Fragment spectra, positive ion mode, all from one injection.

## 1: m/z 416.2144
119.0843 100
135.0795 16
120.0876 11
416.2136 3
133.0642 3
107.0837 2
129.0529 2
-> Ion formula probably C17H30N5O7+. This spectrum alone may not be enough to confirm it. Elutes at 319 s.
Fragment ions: m/z 119.0843 C9H11+ | m/z 135.0795 C9H11O+ | m/z 416.2136 precursor

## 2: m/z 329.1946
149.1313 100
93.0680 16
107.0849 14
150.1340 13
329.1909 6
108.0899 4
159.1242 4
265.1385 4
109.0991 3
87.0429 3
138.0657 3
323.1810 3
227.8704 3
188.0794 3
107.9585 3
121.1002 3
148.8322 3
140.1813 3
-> C17H29O6+; most likely C17H28O6 as [M+H]+. No structure assigned. This scan alone may not settle the call. Elutes at 322 s.
Fragment ions: m/z 107.0849 C8H11+ | m/z 149.1313 C11H17+ loss of C6H12O6

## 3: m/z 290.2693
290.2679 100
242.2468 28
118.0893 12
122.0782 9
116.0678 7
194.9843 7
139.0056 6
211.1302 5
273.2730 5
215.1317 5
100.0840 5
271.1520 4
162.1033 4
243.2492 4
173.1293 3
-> Composition C16H36NO3+; not identified further. This scan alone may not settle the call. Elutes at 322 s.

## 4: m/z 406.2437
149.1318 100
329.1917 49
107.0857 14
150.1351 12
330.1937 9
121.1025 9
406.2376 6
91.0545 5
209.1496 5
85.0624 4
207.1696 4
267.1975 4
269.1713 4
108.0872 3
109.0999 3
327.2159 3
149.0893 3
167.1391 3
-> Ion formula probably C19H36NO8+. This scan alone may not settle the call. Elutes at 323 s.
Fragment ions: m/z 91.0545 C7H7+ | m/z 107.0857 C8H11+ | m/z 149.1318 C11H17+

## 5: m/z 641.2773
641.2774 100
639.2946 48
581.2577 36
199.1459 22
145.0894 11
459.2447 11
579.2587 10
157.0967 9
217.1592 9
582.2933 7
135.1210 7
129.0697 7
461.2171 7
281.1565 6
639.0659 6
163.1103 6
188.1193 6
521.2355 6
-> Ion formula probably C29H46NaO14+. This scan alone may not settle the call. Elutes at 324 s.

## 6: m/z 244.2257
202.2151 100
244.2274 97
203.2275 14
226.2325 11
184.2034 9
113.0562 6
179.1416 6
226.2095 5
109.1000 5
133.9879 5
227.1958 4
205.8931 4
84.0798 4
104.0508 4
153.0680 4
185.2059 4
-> [M+H]+ of C14H29NO2; a weak lead is N-lauroylethanolamine, CCCCCCCCCCCC(=O)NCCO or something close to it. This scan alone may not settle the call. Elutes at 325 s.
Possible structures for C14H29NO2 [M+H]+ (probability): N-lauroylethanolamine, CCCCCCCCCCCC(=O)NCCO (35%) | other (65%)
Fragment ions: m/z 109.1000 C8H13+ loss of C6H17NO2 | m/z 202.2151 C12H28NO+ loss of C2H2O | m/z 244.2274 precursor

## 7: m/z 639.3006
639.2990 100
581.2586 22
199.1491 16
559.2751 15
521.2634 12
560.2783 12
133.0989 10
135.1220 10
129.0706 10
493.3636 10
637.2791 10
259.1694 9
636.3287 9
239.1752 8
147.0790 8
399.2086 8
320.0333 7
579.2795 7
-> Ion formula probably C30H48NaO13+. This scan alone may not settle the call. Elutes at 325 s.

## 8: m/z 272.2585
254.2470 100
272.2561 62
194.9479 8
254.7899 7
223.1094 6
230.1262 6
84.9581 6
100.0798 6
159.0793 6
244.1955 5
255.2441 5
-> C16H34NO2+; most likely C16H33NO2 as [M+H]+. No structure assigned. This scan alone may not settle the call. Elutes at 327 s.
Fragment ions: m/z 254.2470 C16H32NO+ loss of H2O | m/z 272.2561 precursor

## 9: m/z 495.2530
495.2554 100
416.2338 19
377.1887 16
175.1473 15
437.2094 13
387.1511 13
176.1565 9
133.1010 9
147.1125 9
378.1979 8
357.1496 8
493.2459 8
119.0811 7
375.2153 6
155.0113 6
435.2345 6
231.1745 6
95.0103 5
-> Ion formula probably C24H40NaO9+. This scan alone may not settle the call. Elutes at 328 s.

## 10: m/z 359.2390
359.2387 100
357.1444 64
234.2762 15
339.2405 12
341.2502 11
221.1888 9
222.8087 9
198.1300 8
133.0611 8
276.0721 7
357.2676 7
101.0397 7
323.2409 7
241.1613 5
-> Ion formula probably C17H36NaO6+. Another ion of the same compound would help confirm this. Elutes at 328 s.

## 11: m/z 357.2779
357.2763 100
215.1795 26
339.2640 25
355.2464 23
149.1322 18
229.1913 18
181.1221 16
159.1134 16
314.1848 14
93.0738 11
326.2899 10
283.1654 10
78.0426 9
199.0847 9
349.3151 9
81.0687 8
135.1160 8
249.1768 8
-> Ion formula probably C24H37O2+. Elutes at 330 s.

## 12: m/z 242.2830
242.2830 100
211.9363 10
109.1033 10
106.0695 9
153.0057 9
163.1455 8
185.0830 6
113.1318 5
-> Ion formula probably C16H36N+. This scan alone may not settle the call. Elutes at 330 s.

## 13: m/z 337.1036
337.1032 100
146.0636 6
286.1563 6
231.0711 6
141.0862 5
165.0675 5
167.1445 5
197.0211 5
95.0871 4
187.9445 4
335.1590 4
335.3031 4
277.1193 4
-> Ion formula probably C18H18NaO5+. This scan alone may not settle the call. Elutes at 331 s.

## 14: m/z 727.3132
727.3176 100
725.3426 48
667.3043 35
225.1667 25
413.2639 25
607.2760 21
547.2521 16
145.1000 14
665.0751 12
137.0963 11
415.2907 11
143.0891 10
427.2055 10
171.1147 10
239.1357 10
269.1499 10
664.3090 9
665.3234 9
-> Ion formula probably C33H52NaO16+. This scan alone may not settle the call. Elutes at 332 s.

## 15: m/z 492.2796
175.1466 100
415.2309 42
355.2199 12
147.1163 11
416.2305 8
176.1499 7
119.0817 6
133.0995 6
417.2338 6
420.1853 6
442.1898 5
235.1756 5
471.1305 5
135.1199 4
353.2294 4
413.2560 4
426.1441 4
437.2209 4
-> Composition C23H42NO10+; not identified further. This scan alone may not settle the call. Elutes at 334 s.

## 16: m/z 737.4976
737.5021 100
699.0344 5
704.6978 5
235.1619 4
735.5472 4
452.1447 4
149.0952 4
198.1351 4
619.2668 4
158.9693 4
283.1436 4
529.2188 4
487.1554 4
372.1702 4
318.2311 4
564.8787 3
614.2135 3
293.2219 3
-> Ion formula probably C36H74NaO13+. Another ion of the same compound would help confirm this. Elutes at 338 s.

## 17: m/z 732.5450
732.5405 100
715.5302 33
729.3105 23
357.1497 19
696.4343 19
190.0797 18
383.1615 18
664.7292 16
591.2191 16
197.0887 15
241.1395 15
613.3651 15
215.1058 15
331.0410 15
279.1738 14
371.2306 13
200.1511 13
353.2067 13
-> Ion formula probably C36H78NO13+. This scan alone may not settle the call. Elutes at 340 s.

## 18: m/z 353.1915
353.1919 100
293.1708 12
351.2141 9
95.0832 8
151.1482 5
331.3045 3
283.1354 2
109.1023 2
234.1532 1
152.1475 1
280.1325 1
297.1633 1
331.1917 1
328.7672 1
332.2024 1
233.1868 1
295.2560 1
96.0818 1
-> Composition C17H30NaO6+; not identified further. This scan alone may not settle the call. Elutes at 341 s.
Fragment ions: m/z 151.1482 C11H19+ | m/z 233.1868 C14H26NaO+ loss of C3H4O5 | m/z 293.1708 C15H26NaO4+ loss of C2H4O2 | m/z 353.1919 precursor

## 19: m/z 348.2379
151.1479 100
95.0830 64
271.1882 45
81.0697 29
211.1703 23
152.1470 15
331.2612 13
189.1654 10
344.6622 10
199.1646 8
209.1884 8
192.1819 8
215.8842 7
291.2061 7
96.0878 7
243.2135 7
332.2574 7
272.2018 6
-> Ion formula probably C17H34NO6+. This scan alone may not settle the call. Elutes at 342 s.
Fragment ions: m/z 81.0697 C6H9+ | m/z 151.1479 C11H19+ loss of C6H15NO6 | m/z 209.1884 C14H25O+ loss of C3H9NO5 | m/z 271.1882 C15H27O4+ loss of C2H7NO2

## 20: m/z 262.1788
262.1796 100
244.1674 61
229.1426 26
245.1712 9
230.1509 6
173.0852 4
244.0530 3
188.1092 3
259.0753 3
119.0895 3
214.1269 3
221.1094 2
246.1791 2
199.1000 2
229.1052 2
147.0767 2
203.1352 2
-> Composition C16H24NO2+; not identified further. This scan alone may not settle the call. Elutes at 343 s.

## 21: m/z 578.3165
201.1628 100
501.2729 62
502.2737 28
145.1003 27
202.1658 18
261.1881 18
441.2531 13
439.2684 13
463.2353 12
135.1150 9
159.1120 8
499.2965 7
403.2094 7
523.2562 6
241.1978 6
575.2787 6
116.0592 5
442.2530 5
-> Ion formula probably C27H48NO12+. This scan alone may not settle the call. Elutes at 343 s.
Fragment ions: m/z 145.1003 C11H13+ | m/z 201.1628 C15H21+ | m/z 439.2684 C24H39O7+ loss of C3H9NO5

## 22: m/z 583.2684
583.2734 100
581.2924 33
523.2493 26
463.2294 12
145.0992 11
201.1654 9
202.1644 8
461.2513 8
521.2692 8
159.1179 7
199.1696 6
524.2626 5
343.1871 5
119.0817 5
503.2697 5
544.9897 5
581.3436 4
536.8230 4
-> Ion formula probably C27H44NaO12+. This scan alone may not settle the call. Elutes at 344 s.

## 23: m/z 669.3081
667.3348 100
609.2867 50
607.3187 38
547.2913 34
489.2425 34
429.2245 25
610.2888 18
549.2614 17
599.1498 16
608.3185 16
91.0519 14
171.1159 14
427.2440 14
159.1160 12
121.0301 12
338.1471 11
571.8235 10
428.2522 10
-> Ion formula probably C31H50NaO14+. This scan alone may not settle the call. Elutes at 344 s.
Fragment ions: m/z 159.1160 C12H15+ | m/z 171.1159 C13H15+ | m/z 427.2440 C24H36NaO5+ | m/z 428.2522 C24H37NaO5+• | m/z 429.2245 C23H34NaO6+ | m/z 489.2425 C25H38NaO8+ loss of C6H12O6 | m/z 547.2913 C30H43O9+ loss of CH7NaO5 | m/z 608.3185 C30H49NaO11+• | m/z 609.2867 C29H46NaO12+ loss of C2H4O2

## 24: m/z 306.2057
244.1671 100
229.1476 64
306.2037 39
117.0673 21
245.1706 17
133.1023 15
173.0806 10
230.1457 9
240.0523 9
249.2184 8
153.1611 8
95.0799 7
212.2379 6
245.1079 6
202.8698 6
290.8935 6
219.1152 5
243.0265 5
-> Ion formula probably C18H28NO3+. This scan alone may not settle the call. Much of the strong signal is not assigned to this ion. Elutes at 345 s.

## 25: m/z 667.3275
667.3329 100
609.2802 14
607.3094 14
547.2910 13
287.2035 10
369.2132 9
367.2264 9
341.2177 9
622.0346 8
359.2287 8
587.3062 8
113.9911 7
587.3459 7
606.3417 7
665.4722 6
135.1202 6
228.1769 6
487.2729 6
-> Ion formula probably C32H52NaO13+. This scan alone may not settle the call. Elutes at 346 s.

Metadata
Sample origin: Homo sapiens
MS platform: maXis impact HD
Material: stool (fecal swab)
Extract: 90% ethanol-water
Method: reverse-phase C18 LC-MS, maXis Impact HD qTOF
Study: American Gut Phase 1 - Metabolomics
Tags: human, stool, fecal, metabolome
